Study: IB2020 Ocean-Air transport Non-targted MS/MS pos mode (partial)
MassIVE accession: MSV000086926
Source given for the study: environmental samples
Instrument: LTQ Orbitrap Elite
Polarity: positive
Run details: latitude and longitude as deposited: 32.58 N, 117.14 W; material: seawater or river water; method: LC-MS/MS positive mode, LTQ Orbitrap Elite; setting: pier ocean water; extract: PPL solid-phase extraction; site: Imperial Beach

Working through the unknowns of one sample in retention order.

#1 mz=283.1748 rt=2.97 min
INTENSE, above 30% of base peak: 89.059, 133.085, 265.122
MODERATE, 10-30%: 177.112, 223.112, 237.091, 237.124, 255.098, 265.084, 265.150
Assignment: Small ions: 133.085 C6H13O3+, 89.059 C4H9O2+. No confident formula. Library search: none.

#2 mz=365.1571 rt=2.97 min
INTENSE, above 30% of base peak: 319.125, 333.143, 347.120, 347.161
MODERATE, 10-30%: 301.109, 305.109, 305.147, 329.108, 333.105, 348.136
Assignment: No confident formula. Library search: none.

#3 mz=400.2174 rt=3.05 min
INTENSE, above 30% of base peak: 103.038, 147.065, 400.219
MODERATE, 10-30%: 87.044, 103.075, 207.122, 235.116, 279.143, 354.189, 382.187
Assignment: Candidate ion formulas, none certain: C16H34NO10+, score 0.58. If C16H34NO10+: main product ions: 279.143 C12H23O7+, 235.116 C10H19O6+, 207.122 C9H19O5+, 147.065 C6H11O4+, 103.075 C5H11O2+, 103.038 C4H7O3+, 87.044 C4H7O2+. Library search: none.

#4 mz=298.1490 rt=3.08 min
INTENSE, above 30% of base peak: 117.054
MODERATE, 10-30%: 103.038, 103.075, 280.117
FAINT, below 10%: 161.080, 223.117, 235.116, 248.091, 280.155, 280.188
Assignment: [M+NH4]+ of C11H20O8; best candidate, uncertain: COC(=O)COCCOCCOCCOCC(=O)O. Likely class: Carboxylic acids and derivatives. (p = 0.55).
Ranked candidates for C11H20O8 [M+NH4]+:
COC(=O)COCCOCCOCCOCC(=O)O, p=0.55
something else, p=0.45
Peak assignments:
103.038 = C4H7O3+
103.075 = C5H11O2+
117.054 = C5H9O3+
161.080 = C7H13O4+
223.117 = C9H19O6+ (loss of C2H5NO2)
235.116 = C10H19O6+ (loss of CH5NO2)

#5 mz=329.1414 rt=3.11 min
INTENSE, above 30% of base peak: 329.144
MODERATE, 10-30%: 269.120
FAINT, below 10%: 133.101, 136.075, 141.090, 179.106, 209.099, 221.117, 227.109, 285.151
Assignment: Losses from the precursor: CO2 to 285.151, C2H4O2 to 269.120. Small ions: 141.090 C8H13O2+, 136.075 C8H10NO+, 133.101 C10H13+. Candidate ion formulas, none certain: C16H25O5S+, score 0.45. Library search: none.

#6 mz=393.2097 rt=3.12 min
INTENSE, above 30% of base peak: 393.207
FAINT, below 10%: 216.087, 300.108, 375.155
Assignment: Tentative composition C16H34NaO9+. This ion alone may not settle the call.

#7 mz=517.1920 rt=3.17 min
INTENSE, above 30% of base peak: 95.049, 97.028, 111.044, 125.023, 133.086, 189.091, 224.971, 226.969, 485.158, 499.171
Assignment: Small ions: 111.044 C6H7O2+, 97.028 C5H5O2+. No confident formula. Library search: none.

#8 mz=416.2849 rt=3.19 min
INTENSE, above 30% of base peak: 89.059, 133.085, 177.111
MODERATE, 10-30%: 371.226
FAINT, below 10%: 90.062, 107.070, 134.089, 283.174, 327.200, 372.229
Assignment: Ion C18H42NO9+, likely [M+NH4]+ of C18H38O9; structure open. (p = 0.84).
Ranked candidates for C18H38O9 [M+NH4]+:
3,6,9,12,15,18,21,24-octaoxahexacosan-1-ol, CCOCCOCCOCCOCCOCCOCCOCCOCCO, p=0.41
something else, p=0.59
Peak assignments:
89.059 = C4H9O2+
107.070 = C4H11O3+
133.085 = C6H13O3+
177.111 = C8H17O4+
283.174 = C12H27O7+
327.200 = C14H31O8+ (loss of C4H11NO)
371.226 = C16H35O9+ (loss of C2H7N)

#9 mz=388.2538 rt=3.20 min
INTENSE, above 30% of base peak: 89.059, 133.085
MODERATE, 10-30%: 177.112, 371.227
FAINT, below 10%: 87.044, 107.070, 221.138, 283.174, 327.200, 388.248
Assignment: Likely Octaethylene glycol, OCCOCCOCCOCCOCCOCCOCCOCCO (C16H34O9, [M+NH4]+). Likely class: Organooxygen compounds. (p = 0.90).
Ranked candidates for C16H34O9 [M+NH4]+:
Octaethylene glycol, OCCOCCOCCOCCOCCOCCOCCOCCO, p=0.90
something else, p=0.10
Peak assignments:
89.059 = C4H9O2+
107.070 = C4H11O3+
133.085 = C6H13O3+
177.112 = C8H17O4+
371.227 = C16H35O9+ (loss of NH3)
388.248 = C16H38NO9+ (precursor)

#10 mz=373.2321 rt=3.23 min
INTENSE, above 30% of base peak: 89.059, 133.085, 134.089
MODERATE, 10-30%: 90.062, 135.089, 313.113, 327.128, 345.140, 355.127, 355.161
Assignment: Small ions: 133.085 C6H13O3+, 89.059 C4H9O2+. No confident formula. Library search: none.

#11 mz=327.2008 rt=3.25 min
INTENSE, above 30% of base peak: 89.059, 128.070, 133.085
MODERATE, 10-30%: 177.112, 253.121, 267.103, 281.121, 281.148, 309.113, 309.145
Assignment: Small ions: 133.085 C6H13O3+, 128.070 C6H10NO2+, 89.059 C4H9O2+. No confident formula. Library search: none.

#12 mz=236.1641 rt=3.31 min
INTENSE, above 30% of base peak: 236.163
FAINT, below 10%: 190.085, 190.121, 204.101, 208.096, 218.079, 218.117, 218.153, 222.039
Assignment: Ion C14H22NO2+, likely [M+H]+ of C14H21NO2; structure open.

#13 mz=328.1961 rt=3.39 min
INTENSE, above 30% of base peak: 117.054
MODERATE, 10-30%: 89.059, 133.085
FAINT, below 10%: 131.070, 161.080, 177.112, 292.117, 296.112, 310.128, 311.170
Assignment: Likely COC(=O)COCCOCCOCCOCCOCCO (C13H26O8, [M+NH4]+). Likely class: Carboxylic acids and derivatives. (p = 0.72).
Ranked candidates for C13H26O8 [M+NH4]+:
COC(=O)COCCOCCOCCOCCOCCO, p=0.72
something else, p=0.28
Peak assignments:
89.059 = C4H9O2+
117.054 = C5H9O3+
133.085 = C6H13O3+
161.080 = C7H13O4+
177.112 = C8H17O4+

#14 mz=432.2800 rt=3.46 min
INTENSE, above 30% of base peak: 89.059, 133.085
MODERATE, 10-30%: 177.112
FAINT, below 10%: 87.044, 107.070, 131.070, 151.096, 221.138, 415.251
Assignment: Likely Nonaethylene glycol, OCCOCCOCCOCCOCCOCCOCCOCCOCCO (C18H38O10, [M+NH4]+). Likely class: Organooxygen compounds. (p = 0.88).
Ranked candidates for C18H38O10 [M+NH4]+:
Nonaethylene glycol, OCCOCCOCCOCCOCCOCCOCCOCCOCCO, p=0.88
something else, p=0.12
Peak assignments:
87.044 = C4H7O2+
89.059 = C4H9O2+
107.070 = C4H11O3+
133.085 = C6H13O3+
177.112 = C8H17O4+
415.251 = C18H39O10+ (loss of NH3)

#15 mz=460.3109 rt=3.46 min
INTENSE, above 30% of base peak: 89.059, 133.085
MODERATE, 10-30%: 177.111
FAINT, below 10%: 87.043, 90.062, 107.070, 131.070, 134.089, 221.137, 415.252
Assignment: [M+NH4]+ of C20H42O10; best candidate, uncertain: PEG-10EO, CCOCCOCCOCCOCCOCCOCCOCCOCCOCCO. (p = 0.55).
Ranked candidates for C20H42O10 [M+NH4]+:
PEG-10EO, CCOCCOCCOCCOCCOCCOCCOCCOCCOCCO, p=0.55
something else, p=0.45
Peak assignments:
89.059 = C4H9O2+
107.070 = C4H11O3+
133.085 = C6H13O3+
177.111 = C8H17O4+
415.252 = C18H39O10+ (loss of C2H7N)

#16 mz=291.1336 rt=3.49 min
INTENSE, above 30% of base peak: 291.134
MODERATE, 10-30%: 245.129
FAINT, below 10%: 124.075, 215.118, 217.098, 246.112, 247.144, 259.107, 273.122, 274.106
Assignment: Composition C15H19N2O4+; not identified further. This scan alone may not settle the call.

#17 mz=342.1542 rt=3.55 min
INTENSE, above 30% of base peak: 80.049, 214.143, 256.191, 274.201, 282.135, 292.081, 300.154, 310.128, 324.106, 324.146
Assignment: Composition C16H24NO7+; not identified further. This scan alone may not settle the call.

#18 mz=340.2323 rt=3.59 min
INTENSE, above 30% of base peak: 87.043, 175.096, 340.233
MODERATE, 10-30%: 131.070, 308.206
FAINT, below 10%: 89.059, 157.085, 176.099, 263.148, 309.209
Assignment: Tentative composition C15H34NO7+. This scan alone may not settle the call. (p = 0.73).
Peak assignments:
87.043 = C4H7O2+
89.059 = C4H9O2+
131.070 = C6H11O3+
157.085 = C8H13O3+
175.096 = C8H15O4+
263.148 = C12H23O6+ (loss of C3H11NO)
308.206 = C14H30NO6+ (loss of CH4O)
340.233 = C15H34NO7+ (precursor)

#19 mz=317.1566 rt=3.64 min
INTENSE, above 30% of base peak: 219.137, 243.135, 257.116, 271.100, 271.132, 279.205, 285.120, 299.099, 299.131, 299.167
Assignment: No confident formula. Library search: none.

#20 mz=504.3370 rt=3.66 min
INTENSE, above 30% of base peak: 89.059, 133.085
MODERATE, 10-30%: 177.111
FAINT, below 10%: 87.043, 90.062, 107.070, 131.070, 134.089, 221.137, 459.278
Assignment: [M+NH4]+ of C22H46O11; best candidate, uncertain: CCOCCOCCOCCOCCOCCOCCOCCOCCOCCOCCO. Likely class: Organooxygen compounds. (p = 0.64).
Ranked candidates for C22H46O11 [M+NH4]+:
CCOCCOCCOCCOCCOCCOCCOCCOCCOCCOCCO, p=0.64
OCCOCCOCCOCCOCCCCOCCOCCOCCOCCOCCO, p=0.03
something else, p=0.33
Peak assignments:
87.043 = C4H7O2+
89.059 = C4H9O2+
107.070 = C4H11O3+
133.085 = C6H13O3+
177.111 = C8H17O4+

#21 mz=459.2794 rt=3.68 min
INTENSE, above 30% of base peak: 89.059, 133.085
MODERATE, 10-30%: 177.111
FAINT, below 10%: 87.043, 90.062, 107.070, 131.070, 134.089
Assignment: Likely decaethylene glycol, OCCOCCOCCOCCOCCOCCOCCOCCOCCOCCO (C20H42O11, [M+H]+). Likely class: Organooxygen compounds. (p = 0.70).
Ranked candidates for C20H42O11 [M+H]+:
decaethylene glycol, OCCOCCOCCOCCOCCOCCOCCOCCOCCOCCO, p=0.70
something else, p=0.30
Peak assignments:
87.043 = C4H7O2+
89.059 = C4H9O2+
107.070 = C4H11O3+
133.085 = C6H13O3+
177.111 = C8H17O4+

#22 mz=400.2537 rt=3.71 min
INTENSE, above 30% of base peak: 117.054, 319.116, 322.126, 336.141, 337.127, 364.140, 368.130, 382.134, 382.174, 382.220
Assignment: Ion C17H38NO9+, likely [M+NH4]+ of C17H34O9; structure open.

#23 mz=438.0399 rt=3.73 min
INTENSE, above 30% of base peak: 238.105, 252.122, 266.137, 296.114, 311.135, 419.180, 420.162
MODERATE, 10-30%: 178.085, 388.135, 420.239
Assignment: No confident formula. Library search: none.

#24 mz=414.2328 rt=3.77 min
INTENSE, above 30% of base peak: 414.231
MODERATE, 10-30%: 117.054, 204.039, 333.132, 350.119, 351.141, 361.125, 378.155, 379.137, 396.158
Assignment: Composition C17H36NO10+; not identified further. This scan alone may not settle the call.

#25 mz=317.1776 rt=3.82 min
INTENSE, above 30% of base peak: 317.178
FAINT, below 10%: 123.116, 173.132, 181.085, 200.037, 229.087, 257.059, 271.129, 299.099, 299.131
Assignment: Tentative composition C16H29O4S+. This ion alone may not settle the call.

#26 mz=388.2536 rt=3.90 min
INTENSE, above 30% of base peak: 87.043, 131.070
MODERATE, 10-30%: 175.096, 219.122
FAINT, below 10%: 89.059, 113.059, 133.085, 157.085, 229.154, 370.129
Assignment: [M+NH4]+ of C16H34O9; a weak lead is Octaethylene glycol, OCCOCCOCCOCCOCCOCCOCCOCCO or something close to it. (p = 0.63).
Ranked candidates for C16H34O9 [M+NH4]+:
Octaethylene glycol, OCCOCCOCCOCCOCCOCCOCCOCCO, p=0.32
something else, p=0.68
Peak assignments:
87.043 = C4H7O2+
89.059 = C4H9O2+
113.059 = C6H9O2+
131.070 = C6H11O3+
133.085 = C6H13O3+
157.085 = C8H13O3+
175.096 = C8H15O4+

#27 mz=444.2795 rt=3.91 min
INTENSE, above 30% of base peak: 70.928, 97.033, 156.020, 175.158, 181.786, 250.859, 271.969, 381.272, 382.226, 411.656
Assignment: Composition C19H42NO10+; not identified further. This scan alone may not settle the call.

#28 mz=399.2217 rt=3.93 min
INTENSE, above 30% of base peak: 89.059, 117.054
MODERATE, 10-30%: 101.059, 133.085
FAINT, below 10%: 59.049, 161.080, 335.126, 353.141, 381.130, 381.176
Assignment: Candidate ion formulas, none certain: C17H35O10+, score 0.51. If right, neutral C17H34O10, [M+H]+. If C17H35O10+: fragments: 161.080 C7H13O4+, 133.085 C6H13O3+, 117.054 C5H9O3+, 101.059 C5H9O2+, 89.059 C4H9O2+, 59.049 C3H7O+. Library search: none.

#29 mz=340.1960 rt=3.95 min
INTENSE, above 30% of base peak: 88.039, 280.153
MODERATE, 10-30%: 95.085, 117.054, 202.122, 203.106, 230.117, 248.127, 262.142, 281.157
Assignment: Tentative composition C14H30NO8+. This scan alone may not settle the call.

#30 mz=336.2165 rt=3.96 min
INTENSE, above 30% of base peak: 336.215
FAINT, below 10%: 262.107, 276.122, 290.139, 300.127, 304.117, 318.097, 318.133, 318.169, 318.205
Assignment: Reads as calcium adduct ion (CaC13H34N3O4+). (p = 0.58)

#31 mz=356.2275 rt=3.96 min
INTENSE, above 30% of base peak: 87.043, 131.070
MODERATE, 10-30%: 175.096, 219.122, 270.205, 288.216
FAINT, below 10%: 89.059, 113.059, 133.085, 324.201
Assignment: Ion C15H34NO8+, likely [M+NH4]+ of C15H30O8; structure open. (p = 0.78).
Peak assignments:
87.043 = C4H7O2+
89.059 = C4H9O2+
113.059 = C6H9O2+
131.070 = C6H11O3+
133.085 = C6H13O3+
175.096 = C8H15O4+
324.201 = C14H30NO7+ (loss of CH4O)

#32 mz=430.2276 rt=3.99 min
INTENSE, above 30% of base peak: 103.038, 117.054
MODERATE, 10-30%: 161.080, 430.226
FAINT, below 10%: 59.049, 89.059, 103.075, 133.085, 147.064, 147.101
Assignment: Likely COC(=O)COCCOCCOCCOCCOCCOCCOCC(=O)O (C17H32O11, [M+NH4]+). Likely class: Carboxylic acids and derivatives. (p = 0.74).
Ranked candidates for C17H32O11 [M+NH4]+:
COC(=O)COCCOCCOCCOCCOCCOCCOCC(=O)O, p=0.74
something else, p=0.26
Peak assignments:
103.038 = C4H7O3+
103.075 = C5H11O2+
117.054 = C5H9O3+
147.064 = C6H11O4+
161.080 = C7H13O4+
430.226 = C17H36NO11+ (precursor)

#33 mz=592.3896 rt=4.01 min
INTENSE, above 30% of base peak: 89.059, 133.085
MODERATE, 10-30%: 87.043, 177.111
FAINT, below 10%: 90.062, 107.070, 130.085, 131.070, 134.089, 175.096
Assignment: Ion C26H58NO13+, likely [M+NH4]+ of C26H54O13; structure open. Likely class: Organooxygen compounds. (p = 0.76).
Ranked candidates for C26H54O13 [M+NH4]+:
CCOCCOCCOCCOCCOCCOCCOCCOCCOCCOCCOCCOCCO, p=0.43
OCCOCCOCCOCCOCCOCCCCOCCOCCOCCOCCOCCOCCO, p=0.05
something else, p=0.52
Peak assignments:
87.043 = C4H7O2+
89.059 = C4H9O2+
107.070 = C4H11O3+
131.070 = C6H11O3+
133.085 = C6H13O3+
177.111 = C8H17O4+

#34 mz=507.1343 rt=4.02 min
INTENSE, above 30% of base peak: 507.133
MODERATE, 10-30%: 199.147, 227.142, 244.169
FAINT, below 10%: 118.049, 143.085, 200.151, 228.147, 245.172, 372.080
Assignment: Small ions: 143.085 C11H11+, 118.049 C4H8NO3+. No confident formula. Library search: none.
